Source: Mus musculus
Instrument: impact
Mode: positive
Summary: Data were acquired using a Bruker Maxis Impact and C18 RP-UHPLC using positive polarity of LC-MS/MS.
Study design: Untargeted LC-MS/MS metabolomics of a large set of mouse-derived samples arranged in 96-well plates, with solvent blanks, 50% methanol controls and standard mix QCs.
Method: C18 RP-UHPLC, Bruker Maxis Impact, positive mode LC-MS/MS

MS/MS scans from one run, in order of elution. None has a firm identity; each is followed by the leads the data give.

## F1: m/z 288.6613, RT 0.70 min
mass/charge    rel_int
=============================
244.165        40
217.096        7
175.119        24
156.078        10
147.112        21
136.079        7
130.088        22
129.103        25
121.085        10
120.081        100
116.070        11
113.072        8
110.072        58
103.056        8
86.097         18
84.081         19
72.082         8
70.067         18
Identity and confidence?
No formula scored well. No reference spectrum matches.

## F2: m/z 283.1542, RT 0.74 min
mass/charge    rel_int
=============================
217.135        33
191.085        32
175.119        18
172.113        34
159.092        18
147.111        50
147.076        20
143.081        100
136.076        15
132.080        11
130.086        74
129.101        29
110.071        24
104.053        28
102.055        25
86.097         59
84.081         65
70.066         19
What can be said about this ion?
Small ions: 159.092 C10H11N2+, 147.076 C5H11N2O3+, 136.076 C8H10NO+, 132.080 C9H10N+, 130.086 C6H12NO2+, 110.071 C5H8N3+, 102.055 C4H8NO2+, 86.097 C5H12N+, 84.081 C5H10N+. No formula scored well. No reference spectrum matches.

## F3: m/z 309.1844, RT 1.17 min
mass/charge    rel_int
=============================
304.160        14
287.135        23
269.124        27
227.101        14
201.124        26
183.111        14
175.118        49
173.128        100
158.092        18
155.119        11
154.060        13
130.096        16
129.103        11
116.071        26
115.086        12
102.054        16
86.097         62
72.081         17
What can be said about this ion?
Small ions: 173.128 C8H17N2O2+, 116.071 C5H10NO2+, 115.086 C5H11N2O+, 102.054 C4H8NO2+, 72.081 C4H10N+. No formula scored well. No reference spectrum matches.

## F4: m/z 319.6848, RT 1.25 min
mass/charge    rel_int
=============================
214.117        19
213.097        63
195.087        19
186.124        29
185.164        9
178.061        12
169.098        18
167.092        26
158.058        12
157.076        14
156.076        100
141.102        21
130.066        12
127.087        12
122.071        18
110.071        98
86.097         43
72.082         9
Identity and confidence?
Small ions: 86.097 C5H12N+. No formula scored well. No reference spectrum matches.

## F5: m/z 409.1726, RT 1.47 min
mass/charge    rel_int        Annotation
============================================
311.103        42             C17H15N2O4+ (CH10N2O3 lost)
277.117        26             C14H17N2O4+
247.108        28
216.096        46
199.071        51             C8H11N2O4+
186.092        24
185.055        29             C7H9N2O4+
181.060        27             C8H9N2O3+
176.070        51             C10H10NO2+
171.076        35             C7H11N2O3+
166.086        62             C9H12NO2+
157.060        66             C6H9N2O3+
153.065        19             C7H9N2O2+
136.075        45             C8H10NO+
136.039        24             C7H6NO2+
120.080        100
102.056        41
84.045         19             C4H6NO+
Annotation?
[M+H]+ of C18H24N4O7; probably Asn-Glu-Phe, NC(=O)CC(N)C(=O)NC(CCC(=O)O)C(=O)NC(Cc1ccccc1)C(=O)O or a near isomer.
Possible structures for C18H24N4O7 [M+H]+ (probability): Asn-Glu-Phe, NC(=O)CC(N)C(=O)NC(CCC(=O)O)C(=O)NC(Cc1ccccc1)C(=O)O, p=70% | not listed, p=30%

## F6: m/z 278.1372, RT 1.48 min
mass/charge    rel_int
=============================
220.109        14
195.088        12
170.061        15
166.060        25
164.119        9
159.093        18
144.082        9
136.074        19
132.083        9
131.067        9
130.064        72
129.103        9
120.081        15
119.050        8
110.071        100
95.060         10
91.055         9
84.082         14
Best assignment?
Small ions: 110.071 C5H8N3+, 95.060 C5H7N2+, 91.055 C7H7+. No formula scored well. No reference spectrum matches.

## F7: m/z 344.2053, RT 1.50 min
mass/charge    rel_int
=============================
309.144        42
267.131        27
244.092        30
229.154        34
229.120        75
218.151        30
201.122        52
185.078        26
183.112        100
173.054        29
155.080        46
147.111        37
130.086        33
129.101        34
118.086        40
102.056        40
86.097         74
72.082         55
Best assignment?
Small ions: 130.086 C6H12NO2+, 118.086 C5H12NO2+, 86.097 C5H12N+. No formula scored well. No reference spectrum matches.

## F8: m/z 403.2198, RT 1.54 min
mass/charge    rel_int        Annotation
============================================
243.135        17             C14H17N3O+•
230.127        14
201.123        38             C9H17N2O3+
201.086        22             C8H13N2O4+
187.088        20
186.123        16             C8H16N3O2+
185.163        13
173.128        100            C8H17N2O2+
173.092        34             C7H13N2O3+
171.112        11             C8H15N2O2+
159.091        16             C10H11N2+
155.084        15
143.117        36             C7H15N2O+
143.081        17             C6H11N2O2+
132.082        11
102.056        19
99.055         14             C4H7N2O+
86.098         33
Best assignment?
C17H31N4O7+; most likely C17H30N4O7 as [M+H]+. No structure assigned. Likely class: Polypeptides. A better scan would help confirm this.

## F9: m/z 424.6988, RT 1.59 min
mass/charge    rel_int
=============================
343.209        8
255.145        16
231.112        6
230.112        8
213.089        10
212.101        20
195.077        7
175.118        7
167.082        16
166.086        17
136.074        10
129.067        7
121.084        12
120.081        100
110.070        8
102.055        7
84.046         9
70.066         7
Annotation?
Small ions: 110.070 C5H8N3+, 102.055 C4H8NO2+. No formula scored well. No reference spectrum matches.

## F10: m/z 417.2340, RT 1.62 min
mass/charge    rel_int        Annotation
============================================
254.116        11             C16H16NO2+
229.117        19             C10H17N2O4+
213.160        17
212.101        14
205.082        41             C7H13N2O5+
203.103        22
201.121        22
187.107        10             C8H15N2O3+
187.075        11             C12H11O2+
185.164        100            C10H21N2O+
183.151        15
173.129        12
170.048        12
159.086        13
120.080        27
86.097         90             C5H12N+
72.082         25
70.067         16
Identity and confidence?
Ion formula probably C18H33N4O7+.

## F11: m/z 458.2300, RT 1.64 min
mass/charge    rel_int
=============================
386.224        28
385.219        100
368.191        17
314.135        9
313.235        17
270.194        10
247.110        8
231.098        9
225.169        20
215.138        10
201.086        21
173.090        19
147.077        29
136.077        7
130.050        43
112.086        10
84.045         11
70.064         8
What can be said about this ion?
Small ions: 130.050 C5H8NO3+, 112.086 C5H10N3+, 84.045 C4H6NO+, 70.064 C4H8N+. No formula scored well. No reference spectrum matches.

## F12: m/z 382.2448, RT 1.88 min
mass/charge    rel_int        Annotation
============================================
382.245        4              C18H32N5O4+ (precursor)
340.221        4
269.161        3
252.153        3
251.148        14
224.157        5
223.155        37             C11H19N4O+
206.128        4              C11H16N3O+
179.136        4
178.134        30             C10H16N3+
138.064        4
127.086        3
111.074        6
110.071        100            C5H8N3+
93.046         2
86.098         3
84.043         2
83.060         3
What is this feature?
[M+H]+ of C18H31N5O4; a weak lead is CCC(C)C(NC(=O)C(NC(=O)C(N)Cc1cnc[nH]1)C(C)CC)C(=O)O or something close to it. Likely class: Polypeptides.
Possible structures for C18H31N5O4 [M+H]+ (probability): CC(C)CC(NC(=O)C(CC(C)C)NC(=O)C(N)Cc1cnc[nH]1)C(=O)O, p=16% | CCC(C)C(NC(=O)C(CC(C)C)NC(=O)C(N)Cc1cnc[nH]1)C(=O)O, p=8% | CCC(C)C(NC(=O)C(NC(=O)C(N)Cc1cnc[nH]1)C(C)CC)C(=O)O, p=8% | CCC(C)C(NC(=O)C(N)Cc1cnc[nH]1)C(=O)NC(CC(C)C)C(=O)O, p=6% | not listed, p=62%

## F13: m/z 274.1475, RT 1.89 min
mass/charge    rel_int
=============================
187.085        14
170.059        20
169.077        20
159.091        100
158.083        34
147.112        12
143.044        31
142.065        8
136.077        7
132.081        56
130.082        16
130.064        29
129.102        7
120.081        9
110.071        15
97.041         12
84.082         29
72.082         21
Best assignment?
Small ions: 147.112 C6H15N2O2+. No formula scored well. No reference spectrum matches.

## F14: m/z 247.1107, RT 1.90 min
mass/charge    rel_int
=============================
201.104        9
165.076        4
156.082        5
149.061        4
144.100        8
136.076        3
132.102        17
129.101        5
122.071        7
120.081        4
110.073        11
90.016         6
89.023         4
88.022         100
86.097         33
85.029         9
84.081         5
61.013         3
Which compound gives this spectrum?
Ranked ion formulas (unconfirmed): C10H19N2O3S+ 0.66. If right, neutral C10H18N2O3S, [M+H]+. If C10H19N2O3S+: peaks explained: 132.102 C6H14NO2+, 88.022 C3H6NS+, 86.097 C5H12N+, 84.081 C5H10N+. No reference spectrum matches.

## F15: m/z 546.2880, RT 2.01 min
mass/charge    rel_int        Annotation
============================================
430.193        14             C17H28N5O8+
329.145        15             C13H21N4O6+
315.165        14
312.118        17             C13H18N3O6+
266.114        12
232.130        8
230.075        8
229.093        21             C8H13N4O4+
228.134        11             C10H18N3O3+
215.102        8              C9H15N2O4+
212.065        9              C8H10N3O4+
201.122        39             C9H17N2O3+
198.076        12
184.071        19             C7H10N3O3+
174.132        8
173.128        100            C8H17N2O2+
87.056         8
86.097         8
Identity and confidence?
Ion formula probably C22H40N7O9+. The call may need more than this one scan.

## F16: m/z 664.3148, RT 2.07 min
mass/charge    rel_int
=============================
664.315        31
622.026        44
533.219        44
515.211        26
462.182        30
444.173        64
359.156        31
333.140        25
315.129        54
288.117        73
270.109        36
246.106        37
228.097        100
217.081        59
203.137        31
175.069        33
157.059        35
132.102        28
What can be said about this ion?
Small ions: 132.102 C6H14NO2+. No formula scored well. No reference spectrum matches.

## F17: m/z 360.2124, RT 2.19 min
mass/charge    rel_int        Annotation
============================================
231.171        6              C11H23N2O3+
216.144        10
215.138        100            C10H19N2O3+
201.126        4
198.132        5
197.128        63             C10H17N2O2+
187.142        8
170.117        20             C9H16NO2+
143.117        6              C7H15N2O+
136.077        4
129.102        7
129.065        24             C5H9N2O2+
118.086        9              C5H12NO2+
110.072        7              C5H8N3+
102.055        30             C4H8NO2+
86.097         67             C5H12N+
84.047         17
72.083         6
Which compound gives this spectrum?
[M+H]+ of C16H29N3O6; a weak lead is Glu-Ile-Val, CCC(C)C(NC(=O)C(N)CCC(=O)O)C(=O)NC(C(=O)O)C(C)C or something close to it. Likely class: Polypeptides.
Possible structures for C16H29N3O6 [M+H]+ (probability): Glu-Ile-Val, CCC(C)C(NC(=O)C(N)CCC(=O)O)C(=O)NC(C(=O)O)C(C)C, p=34% | Glu-Leu-Val, CC(C)CC(NC(=O)C(N)CCC(=O)O)C(=O)NC(C(=O)O)C(C)C, p=9% | not listed, p=57%

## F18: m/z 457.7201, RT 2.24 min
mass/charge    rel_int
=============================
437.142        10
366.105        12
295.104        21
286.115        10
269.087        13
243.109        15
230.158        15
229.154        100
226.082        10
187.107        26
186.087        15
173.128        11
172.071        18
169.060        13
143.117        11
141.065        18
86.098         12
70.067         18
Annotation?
Small ions: 172.071 C6H10N3O3+, 169.060 C7H9N2O3+, 141.065 C6H9N2O2+. No formula scored well. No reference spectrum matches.

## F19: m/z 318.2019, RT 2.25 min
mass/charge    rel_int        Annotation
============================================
285.051        3
268.030        3
267.040        3
254.043        5
243.032        2
187.105        3
160.113        7
159.112        100            C7H15N2O2+
136.076        4              C8H10NO+
132.103        7
120.079        4
115.095        4
114.091        10             C6H12NO+
110.070        9
87.055         5              C3H7N2O+
86.097         7              C5H12N+
84.082         3
72.082         13
What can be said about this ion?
C14H28N3O5+; most likely C14H27N3O5 as [M+H]+. No structure assigned. A better scan would help confirm this.
Possible structures for C14H27N3O5 [M+H]+ (probability): Ser-Val-Leu, CC(C)CC(NC(=O)C(NC(=O)C(N)CO)C(C)C)C(=O)O, p=7% | Ser-Val-Ile, CCC(C)C(NC(=O)C(NC(=O)C(N)CO)C(C)C)C(=O)O, p=5% | not listed, p=88%

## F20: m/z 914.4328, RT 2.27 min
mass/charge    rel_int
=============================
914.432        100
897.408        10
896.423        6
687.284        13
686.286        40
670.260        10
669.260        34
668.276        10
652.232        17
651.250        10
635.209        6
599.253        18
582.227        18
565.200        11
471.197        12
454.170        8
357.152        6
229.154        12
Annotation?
Neutral losses: NH3 to 897.408, H2O to 896.423. No formula scored well. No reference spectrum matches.

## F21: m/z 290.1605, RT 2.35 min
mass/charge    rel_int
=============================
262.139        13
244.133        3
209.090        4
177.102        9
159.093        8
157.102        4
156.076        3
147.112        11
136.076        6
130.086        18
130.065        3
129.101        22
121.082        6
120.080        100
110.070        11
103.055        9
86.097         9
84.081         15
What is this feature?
Small ions: 147.112 C6H15N2O2+, 130.086 C6H12NO2+, 84.081 C5H10N+. Ranked ion formulas (unconfirmed): C13H24NO6+ 0.12. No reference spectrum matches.

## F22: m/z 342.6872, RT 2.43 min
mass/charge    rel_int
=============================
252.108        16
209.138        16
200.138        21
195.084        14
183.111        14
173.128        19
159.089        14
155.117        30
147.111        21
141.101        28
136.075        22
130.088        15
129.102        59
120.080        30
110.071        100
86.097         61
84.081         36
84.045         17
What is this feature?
Small ions: 136.075 C8H10NO+, 110.071 C5H8N3+. No formula scored well. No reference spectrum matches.

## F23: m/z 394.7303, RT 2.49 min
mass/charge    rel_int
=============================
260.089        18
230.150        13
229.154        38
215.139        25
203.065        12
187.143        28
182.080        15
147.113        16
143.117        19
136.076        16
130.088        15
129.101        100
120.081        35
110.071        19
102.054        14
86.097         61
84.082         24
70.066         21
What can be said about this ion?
Small ions: 136.076 C8H10NO+, 110.071 C5H8N3+, 86.097 C5H12N+. No formula scored well. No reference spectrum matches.

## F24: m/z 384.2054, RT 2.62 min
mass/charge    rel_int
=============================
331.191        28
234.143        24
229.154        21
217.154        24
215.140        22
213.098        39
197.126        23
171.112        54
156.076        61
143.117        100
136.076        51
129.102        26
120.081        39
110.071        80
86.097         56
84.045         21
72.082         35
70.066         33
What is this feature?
Small ions: 156.076 C6H10N3O2+, 136.076 C8H10NO+, 110.071 C5H8N3+, 84.045 C4H6NO+. No formula scored well. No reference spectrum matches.

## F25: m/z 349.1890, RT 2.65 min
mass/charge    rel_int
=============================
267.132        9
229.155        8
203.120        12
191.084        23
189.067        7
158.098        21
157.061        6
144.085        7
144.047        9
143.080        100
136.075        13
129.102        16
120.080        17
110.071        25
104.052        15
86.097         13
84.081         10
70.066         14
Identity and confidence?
Small ions: 157.061 C6H9N2O3+, 86.097 C5H12N+, 70.066 C4H8N+. No formula scored well. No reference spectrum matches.
